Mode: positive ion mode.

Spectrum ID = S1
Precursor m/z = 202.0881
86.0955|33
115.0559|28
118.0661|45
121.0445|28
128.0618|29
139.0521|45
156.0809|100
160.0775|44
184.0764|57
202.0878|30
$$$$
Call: Neutral losses: H2O to 184.0764, CH2O2 to 156.0809. By mass alone: 156.0809 C11H10N+, 86.0955 C5H12N+. Often a marker: 86.0955 (leucine or isoleucine immonium); isomers are possible. Formula: undetermined. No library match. It comes off at 3.2 min.

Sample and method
Species: Stachybotrys
MS platform: Xevo G2 Q-Tof
Study design: Saprobic Stachybotrys fungi isolated from semi-arid regions of Brazil were cultured with different additives, likely to induce spirolactam/spirolactone metabolites. Each treatment has a matching blank (medium) sample.
Sample metadata: treatment: alanine
Data set: Stachybotrys at
